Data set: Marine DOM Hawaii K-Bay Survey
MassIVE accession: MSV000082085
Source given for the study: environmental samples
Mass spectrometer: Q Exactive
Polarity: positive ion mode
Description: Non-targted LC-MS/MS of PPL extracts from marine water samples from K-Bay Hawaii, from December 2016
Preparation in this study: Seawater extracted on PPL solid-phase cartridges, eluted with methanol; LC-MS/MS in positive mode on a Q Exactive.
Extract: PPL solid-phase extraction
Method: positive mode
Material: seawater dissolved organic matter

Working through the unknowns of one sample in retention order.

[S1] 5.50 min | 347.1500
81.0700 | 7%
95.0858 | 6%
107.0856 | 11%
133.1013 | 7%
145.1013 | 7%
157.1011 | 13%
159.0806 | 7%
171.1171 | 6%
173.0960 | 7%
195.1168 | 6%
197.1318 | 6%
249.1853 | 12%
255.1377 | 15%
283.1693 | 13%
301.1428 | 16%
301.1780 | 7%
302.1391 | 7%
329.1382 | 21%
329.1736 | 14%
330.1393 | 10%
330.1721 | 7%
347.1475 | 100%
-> Composition C19H23O6+; not identified further. This scan alone may not settle the call. (p = 0.92).
Fragment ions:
  81.0700 C6H9+
  95.0858 C7H11+
  107.0856 C8H11+
  133.1013 C10H13+
  145.1013 C11H13+
  157.1011 C12H13+ (C7H10O6 lost)
  159.0806 C11H11O+ (C8H12O5 lost)
  171.1171 C13H15+ (C6H8O6 lost)
  173.0960 C12H13O+ (C7H10O5 lost)
  195.1168 C15H15+ (C4H8O6 lost)
  197.1318 C15H17+ (C4H6O6 lost)
  255.1377 C17H19O2+ (C2H4O4 lost)
  301.1428 C18H21O4+ (CH2O2 lost)
  329.1382 C19H21O5+ (H2O lost)
  347.1475 C19H23O6+ (precursor)

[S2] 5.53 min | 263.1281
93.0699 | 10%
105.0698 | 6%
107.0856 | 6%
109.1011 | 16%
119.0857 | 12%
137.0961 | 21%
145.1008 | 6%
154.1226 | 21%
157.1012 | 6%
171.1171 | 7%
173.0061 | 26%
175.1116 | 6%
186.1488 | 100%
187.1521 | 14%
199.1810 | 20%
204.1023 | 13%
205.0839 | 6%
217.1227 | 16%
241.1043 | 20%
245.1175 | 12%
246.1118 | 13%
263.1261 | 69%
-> Composition C15H19O4+; not identified further. This scan alone may not settle the call. Some main peaks are unassigned, so the spectrum may be mixed.

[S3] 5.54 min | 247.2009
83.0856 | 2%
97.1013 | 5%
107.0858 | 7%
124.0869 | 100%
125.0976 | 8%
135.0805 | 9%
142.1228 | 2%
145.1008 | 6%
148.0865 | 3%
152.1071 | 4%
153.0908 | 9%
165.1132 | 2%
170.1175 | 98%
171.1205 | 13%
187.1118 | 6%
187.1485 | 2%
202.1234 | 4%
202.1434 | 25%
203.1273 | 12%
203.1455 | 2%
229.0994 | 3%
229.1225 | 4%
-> Best ion formula, uncertain: C12H27N2O3+.

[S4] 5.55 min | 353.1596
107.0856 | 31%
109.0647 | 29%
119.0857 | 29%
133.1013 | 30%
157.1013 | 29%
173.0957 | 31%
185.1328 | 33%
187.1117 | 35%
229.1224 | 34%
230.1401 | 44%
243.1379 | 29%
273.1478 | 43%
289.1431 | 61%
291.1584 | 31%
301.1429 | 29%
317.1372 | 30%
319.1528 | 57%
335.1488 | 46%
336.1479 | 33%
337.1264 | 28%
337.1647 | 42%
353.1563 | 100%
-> Likely calcium adduct ion: CaC12H29N2O7+. (p = 0.67)

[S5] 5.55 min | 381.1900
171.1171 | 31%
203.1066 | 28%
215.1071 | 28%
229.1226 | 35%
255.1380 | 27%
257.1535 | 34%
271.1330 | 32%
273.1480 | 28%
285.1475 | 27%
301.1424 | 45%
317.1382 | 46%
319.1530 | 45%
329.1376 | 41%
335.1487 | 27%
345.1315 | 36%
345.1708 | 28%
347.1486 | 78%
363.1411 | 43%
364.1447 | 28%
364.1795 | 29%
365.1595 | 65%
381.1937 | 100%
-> C20H29O7+; most likely C20H28O7 as [M+H]+. No structure assigned. (p = 0.83).
Fragment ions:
  171.1171 C13H15+
  203.1066 C13H15O2+ (C7H14O5 lost)
  215.1071 C14H15O2+ (C6H14O5 lost)
  229.1226 C15H17O2+ (C5H12O5 lost)
  255.1380 C17H19O2+ (C3H10O5 lost)
  257.1535 C17H21O2+ (C3H8O5 lost)
  271.1330 C17H19O3+ (C3H10O4 lost)
  273.1480 C17H21O3+ (C3H8O4 lost)
  285.1475 C18H21O3+ (C2H8O4 lost)
  301.1424 C18H21O4+ (C2H8O3 lost)
  317.1382 C18H21O5+ (C2H8O2 lost)
  319.1530 C18H23O5+ (C2H6O2 lost)
  329.1376 C19H21O5+ (CH8O2 lost)
  335.1487 C18H23O6+ (C2H6O lost)
  345.1708 C20H25O5+ (2 H2O lost)
  347.1486 C19H23O6+ (CH6O lost)
  365.1595 C19H25O7+ (CH4 lost)
  381.1937 C20H29O7+ (precursor)

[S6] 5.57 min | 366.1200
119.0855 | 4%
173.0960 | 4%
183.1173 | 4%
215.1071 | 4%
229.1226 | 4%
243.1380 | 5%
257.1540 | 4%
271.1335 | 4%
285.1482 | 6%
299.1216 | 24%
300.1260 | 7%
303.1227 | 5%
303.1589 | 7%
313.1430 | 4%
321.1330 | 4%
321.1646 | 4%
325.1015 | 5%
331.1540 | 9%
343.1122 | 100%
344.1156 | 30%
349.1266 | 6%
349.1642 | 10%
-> Likely metal adduct ion. (p = 0.52)

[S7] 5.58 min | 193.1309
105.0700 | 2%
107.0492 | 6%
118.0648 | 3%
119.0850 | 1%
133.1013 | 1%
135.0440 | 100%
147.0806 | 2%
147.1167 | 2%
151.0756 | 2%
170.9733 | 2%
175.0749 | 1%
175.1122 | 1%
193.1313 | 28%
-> Best ion formula, uncertain: C9H18N2NaO+. This ion alone may not settle the call. Some main peaks are unassigned, so the spectrum may be mixed.

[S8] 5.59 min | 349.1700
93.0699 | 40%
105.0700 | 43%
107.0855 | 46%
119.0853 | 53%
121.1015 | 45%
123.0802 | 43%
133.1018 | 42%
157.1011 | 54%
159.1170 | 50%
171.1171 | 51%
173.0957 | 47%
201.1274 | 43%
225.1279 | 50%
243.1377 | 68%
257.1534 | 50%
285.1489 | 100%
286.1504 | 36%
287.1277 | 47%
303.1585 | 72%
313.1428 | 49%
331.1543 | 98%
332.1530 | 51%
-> Likely calcium adduct ion: CaC15H32NO3Cl+. (p = 0.51)

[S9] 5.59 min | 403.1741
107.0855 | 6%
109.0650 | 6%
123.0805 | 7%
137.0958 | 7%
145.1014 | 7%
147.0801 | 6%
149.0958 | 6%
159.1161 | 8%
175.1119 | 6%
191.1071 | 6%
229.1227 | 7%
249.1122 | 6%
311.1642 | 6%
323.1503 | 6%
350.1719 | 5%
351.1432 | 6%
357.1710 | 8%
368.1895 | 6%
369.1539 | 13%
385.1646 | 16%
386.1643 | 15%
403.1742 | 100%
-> Best ion formula, uncertain: C22H27O7+. (p = 0.77).
Fragment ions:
  107.0855 C8H11+
  109.0650 C7H9O+
  123.0805 C8H11O+
  137.0958 C9H13O+
  145.1014 C11H13+
  147.0801 C10H11O+
  149.0958 C10H13O+
  159.1161 C12H15+
  175.1119 C12H15O+
  191.1071 C12H15O2+
  229.1227 C15H17O2+ (C7H10O5 lost)
  249.1122 C14H17O4+ (C8H10O3 lost)
  311.1642 C20H23O3+ (C2H4O4 lost)
  323.1503 C17H23O6+ (C5H4O lost)
  350.1719 C19H26O6+•
  351.1432 C18H23O7+ (C4H4 lost)
  357.1710 C21H25O5+ (CH2O2 lost)
  385.1646 C22H25O6+ (H2O lost)
  403.1742 C22H27O7+ (precursor)

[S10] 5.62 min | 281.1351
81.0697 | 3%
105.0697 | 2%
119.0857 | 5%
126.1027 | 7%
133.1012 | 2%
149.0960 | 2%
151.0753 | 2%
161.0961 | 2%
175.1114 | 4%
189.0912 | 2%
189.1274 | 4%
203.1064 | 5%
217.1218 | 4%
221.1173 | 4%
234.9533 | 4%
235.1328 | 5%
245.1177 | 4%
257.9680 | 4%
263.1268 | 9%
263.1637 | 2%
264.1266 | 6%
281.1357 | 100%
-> C13H22NaO5+; most likely C13H22O5 as [M+Na]+. No structure assigned. This ion alone may not settle the call. (p = 0.75).
Fragment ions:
  81.0697 C6H9+
  105.0697 C8H9+ (C5H13NaO5 lost)
  119.0857 C9H11+ (C4H11NaO5 lost)
  133.1012 C10H13+ (C3H9NaO5 lost)
  149.0960 C10H13O+ (C3H9NaO4 lost)
  151.0753 C9H11O2+ (C4H11NaO3 lost)
  161.0961 C11H13O+ (C2H9NaO4 lost)
  175.1114 C12H15O+ (CH7NaO4 lost)
  189.0912 C12H13O2+ (CH9NaO3 lost)
  189.1274 C13H17O+ (H5NaO4 lost)
  203.1064 C13H15O2+ (H7NaO3 lost)
  221.1173 C13H17O3+ (H5NaO2 lost)
  263.1268 C13H20NaO4+ (H2O lost)
  281.1357 C13H22NaO5+ (precursor)

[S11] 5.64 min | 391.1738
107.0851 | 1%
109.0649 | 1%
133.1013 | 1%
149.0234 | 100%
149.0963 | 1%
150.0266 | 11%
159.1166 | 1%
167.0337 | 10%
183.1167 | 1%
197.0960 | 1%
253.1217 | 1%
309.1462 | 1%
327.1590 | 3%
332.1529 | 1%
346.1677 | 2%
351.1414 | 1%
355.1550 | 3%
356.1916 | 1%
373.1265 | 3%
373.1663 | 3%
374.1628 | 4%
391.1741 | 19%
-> Composition C21H27O7+; not identified further. This scan alone may not settle the call. (p = 0.94).
Fragment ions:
  149.0234 C8H5O3+
  167.0337 C8H7O4+
  391.1741 C21H27O7+ (precursor)
Candidates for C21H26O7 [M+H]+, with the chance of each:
  Salvinorin B, COC(=O)C1CC(O)C(=O)C2C1(C)CCC1C(=O)OC(c3ccoc3)CC12C 20%
  C=C1CC23CC1(O)CCC2C12C=COC(O1)C(C)(C(=O)OC)C2C3C(=O)OC 8%
  CCOC(=O)C1CC(O)CC2C1C1CC3(OC(c4ccoc4)CC23C)C(=O)O1 5%
  something else 67%

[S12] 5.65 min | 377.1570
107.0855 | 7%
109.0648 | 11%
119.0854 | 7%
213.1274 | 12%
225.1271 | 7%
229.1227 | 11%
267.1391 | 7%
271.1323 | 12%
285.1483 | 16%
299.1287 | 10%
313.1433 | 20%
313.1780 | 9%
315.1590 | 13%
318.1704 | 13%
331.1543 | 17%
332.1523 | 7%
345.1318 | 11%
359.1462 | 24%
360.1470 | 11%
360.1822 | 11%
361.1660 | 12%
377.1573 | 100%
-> C20H25O7+; most likely C20H24O7 as [M+H]+. No structure assigned. This scan alone may not settle the call. (p = 0.72).
Fragment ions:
  107.0855 C8H11+
  109.0648 C7H9O+
  119.0854 C9H11+
  213.1274 C15H17O+ (C5H8O6 lost)
  225.1271 C16H17O+ (C4H8O6 lost)
  229.1227 C15H17O2+ (C5H8O5 lost)
  267.1391 C18H19O2+ (C2H6O5 lost)
  271.1323 C17H19O3+ (C3H6O4 lost)
  285.1483 C18H21O3+ (C2H4O4 lost)
  299.1287 C18H19O4+ (C2H6O3 lost)
  313.1433 C19H21O4+ (CH2O2 + H2O lost)
  315.1590 C19H23O4+ (CH2O3 lost)
  331.1543 C19H23O5+ (CH2O2 lost)
  345.1318 C19H21O6+ (CH4O lost)
  377.1573 C20H25O7+ (precursor)

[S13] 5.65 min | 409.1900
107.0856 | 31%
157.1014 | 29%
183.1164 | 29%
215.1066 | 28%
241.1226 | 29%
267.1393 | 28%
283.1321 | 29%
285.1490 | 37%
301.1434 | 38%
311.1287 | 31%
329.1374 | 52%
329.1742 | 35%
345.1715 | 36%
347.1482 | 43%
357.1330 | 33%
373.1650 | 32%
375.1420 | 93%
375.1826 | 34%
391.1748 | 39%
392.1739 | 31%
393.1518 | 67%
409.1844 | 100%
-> Low-mass fragments fit 157.1014 C12H13+, 107.0856 C8H11+.

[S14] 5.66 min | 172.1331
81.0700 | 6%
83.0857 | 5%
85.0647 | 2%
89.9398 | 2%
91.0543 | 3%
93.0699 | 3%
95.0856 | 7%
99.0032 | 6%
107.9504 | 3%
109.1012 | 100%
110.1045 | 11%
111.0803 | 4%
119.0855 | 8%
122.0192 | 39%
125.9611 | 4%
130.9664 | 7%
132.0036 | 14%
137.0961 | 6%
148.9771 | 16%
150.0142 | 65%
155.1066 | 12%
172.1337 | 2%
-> C9H18NO2+; most likely C9H14O2 as [M+NH4]+. No structure assigned. Some main peaks are unassigned, so the spectrum may be mixed.

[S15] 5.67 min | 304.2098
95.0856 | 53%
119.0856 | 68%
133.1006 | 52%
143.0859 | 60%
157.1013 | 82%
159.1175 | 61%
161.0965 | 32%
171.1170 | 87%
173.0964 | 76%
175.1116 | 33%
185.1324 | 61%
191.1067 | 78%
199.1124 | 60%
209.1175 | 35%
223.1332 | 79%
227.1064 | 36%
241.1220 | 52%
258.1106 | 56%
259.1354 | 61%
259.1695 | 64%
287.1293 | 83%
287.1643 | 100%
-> Composition C13H31NNaO5+; not identified further. This ion alone may not settle the call. Some main peaks are unassigned, so the spectrum may be mixed.

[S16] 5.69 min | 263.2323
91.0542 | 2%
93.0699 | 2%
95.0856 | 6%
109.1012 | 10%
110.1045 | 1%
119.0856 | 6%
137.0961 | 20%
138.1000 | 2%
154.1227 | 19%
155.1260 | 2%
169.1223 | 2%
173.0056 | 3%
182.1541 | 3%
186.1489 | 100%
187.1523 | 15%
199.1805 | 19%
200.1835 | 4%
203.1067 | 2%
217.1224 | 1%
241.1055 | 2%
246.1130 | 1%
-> Tentative formulas, best first: C13H31N2O3+, score 0.13.

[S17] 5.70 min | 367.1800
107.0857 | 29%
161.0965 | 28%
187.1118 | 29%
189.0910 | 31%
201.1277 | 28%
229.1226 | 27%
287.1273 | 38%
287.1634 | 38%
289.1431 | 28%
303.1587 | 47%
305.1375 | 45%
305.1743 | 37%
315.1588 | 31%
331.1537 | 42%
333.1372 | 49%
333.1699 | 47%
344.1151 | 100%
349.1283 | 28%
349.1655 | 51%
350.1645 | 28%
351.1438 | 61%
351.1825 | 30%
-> Likely metal adduct ion. (p = 0.53)

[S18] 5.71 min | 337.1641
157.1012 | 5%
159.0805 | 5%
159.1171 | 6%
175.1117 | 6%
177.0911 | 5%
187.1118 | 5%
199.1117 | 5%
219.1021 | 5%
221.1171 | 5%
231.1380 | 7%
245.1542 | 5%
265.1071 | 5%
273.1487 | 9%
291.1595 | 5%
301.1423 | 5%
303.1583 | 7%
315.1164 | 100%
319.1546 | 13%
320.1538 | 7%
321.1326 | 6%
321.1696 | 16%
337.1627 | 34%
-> C18H25O6+; most likely C18H24O6 as [M+H]+. No structure assigned. Some main peaks are unassigned, so the spectrum may be mixed.

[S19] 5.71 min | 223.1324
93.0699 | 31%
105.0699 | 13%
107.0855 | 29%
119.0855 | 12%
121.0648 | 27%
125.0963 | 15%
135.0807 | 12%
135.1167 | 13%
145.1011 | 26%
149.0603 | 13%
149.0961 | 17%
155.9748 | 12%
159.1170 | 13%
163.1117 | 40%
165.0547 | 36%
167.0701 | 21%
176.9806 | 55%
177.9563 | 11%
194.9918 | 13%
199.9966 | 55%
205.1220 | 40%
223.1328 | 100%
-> C13H19O3+; most likely C13H18O3 as [M+H]+. No structure assigned. (p = 0.77).
Fragment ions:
  93.0699 C7H9+ (C6H10O3 lost)
  105.0699 C8H9+ (C5H10O3 lost)
  107.0855 C8H11+ (C5H8O3 lost)
  119.0855 C9H11+ (C4H8O3 lost)
  121.0648 C8H9O+ (C5H10O2 lost)
  125.0963 C8H13O+ (C5H6O2 lost)
  135.0807 C9H11O+ (C4H8O2 lost)
  135.1167 C10H15+ (C3H4O3 lost)
  145.1011 C11H13+ (C2H6O3 lost)
  149.0603 C9H9O2+ (C4H10O lost)
  149.0961 C10H13O+ (C3H6O2 lost)
  159.1170 C12H15+ (CH2O2 + H2O lost)
  163.1117 C11H15O+ (C2H4O2 lost)
  165.0547 C9H9O3+ (C4H10 lost)
  167.0701 C9H11O3+ (C4H8 lost)
  205.1220 C13H17O2+ (H2O lost)
  223.1328 C13H19O3+ (precursor)

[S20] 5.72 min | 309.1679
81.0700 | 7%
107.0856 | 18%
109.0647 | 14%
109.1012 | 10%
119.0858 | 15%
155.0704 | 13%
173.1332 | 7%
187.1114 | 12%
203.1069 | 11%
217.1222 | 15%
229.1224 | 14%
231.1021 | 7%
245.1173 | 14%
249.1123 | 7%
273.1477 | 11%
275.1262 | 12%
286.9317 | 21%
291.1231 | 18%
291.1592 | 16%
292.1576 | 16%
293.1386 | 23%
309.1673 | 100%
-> Best ion formula, uncertain: C17H25O5+. This scan alone may not settle the call. (p = 0.73).
Fragment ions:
  81.0700 C6H9+
  107.0856 C8H11+
  109.0647 C7H9O+
  109.1012 C8H13+
  119.0858 C9H11+ (C8H14O5 lost)
  155.0704 C8H11O3+ (C9H14O2 lost)
  173.1332 C13H17+ (C4H8O5 lost)
  187.1114 C13H15O+ (C4H10O4 lost)
  203.1069 C13H15O2+ (C4H10O3 lost)
  217.1222 C14H17O2+ (C3H8O3 lost)
  229.1224 C15H17O2+ (C2H8O3 lost)
  231.1021 C14H15O3+ (C3H10O2 lost)
  245.1173 C15H17O3+ (C2H8O2 lost)
  249.1123 C14H17O4+ (C3H8O lost)
  273.1477 C17H21O3+ (2 H2O lost)
  275.1262 C16H19O4+ (CH6O lost)
  291.1592 C17H23O4+ (H2O lost)
  293.1386 C16H21O5+ (CH4 lost)
  309.1673 C17H25O5+ (precursor)

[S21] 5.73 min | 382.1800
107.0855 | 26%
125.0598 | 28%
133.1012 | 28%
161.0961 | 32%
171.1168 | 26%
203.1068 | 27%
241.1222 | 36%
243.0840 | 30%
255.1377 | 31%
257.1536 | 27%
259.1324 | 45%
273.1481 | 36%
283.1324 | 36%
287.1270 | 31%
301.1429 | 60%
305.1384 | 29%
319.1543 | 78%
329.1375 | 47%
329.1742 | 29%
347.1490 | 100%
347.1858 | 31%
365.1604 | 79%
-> Likely calcium adduct ion: CaC16H35O5Cl+. (p = 0.56)

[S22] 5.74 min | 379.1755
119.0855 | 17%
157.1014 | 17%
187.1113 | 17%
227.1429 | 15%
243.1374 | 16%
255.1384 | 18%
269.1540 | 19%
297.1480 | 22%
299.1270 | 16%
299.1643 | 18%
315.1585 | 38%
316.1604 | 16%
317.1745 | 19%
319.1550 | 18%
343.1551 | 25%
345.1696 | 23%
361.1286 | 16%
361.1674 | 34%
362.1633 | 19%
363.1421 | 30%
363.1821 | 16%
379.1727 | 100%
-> Best ion formula, uncertain: C20H27O7+. (p = 0.52).
Fragment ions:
  119.0855 C9H11+
  157.1014 C12H13+
  187.1113 C13H15O+ (C7H12O6 lost)
  227.1429 C16H19O+ (C4H8O6 lost)
  243.1374 C16H19O2+ (C4H8O5 lost)
  255.1384 C17H19O2+ (C3H8O5 lost)
  269.1540 C18H21O2+ (C2H6O5 lost)
  297.1480 C19H21O3+ (CH6O4 lost)
  299.1270 C18H19O4+ (C2H8O3 lost)
  299.1643 C19H23O3+ (CH4O4 lost)
  315.1585 C19H23O4+ (CH2O2 + H2O lost)
  317.1745 C19H25O4+ (CH2O3 lost)
  319.1550 C18H23O5+ (C2H4O2 lost)
  343.1551 C20H23O5+ (2 H2O lost)
  363.1421 C19H23O7+ (CH4 lost)
  379.1727 C20H27O7+ (precursor)
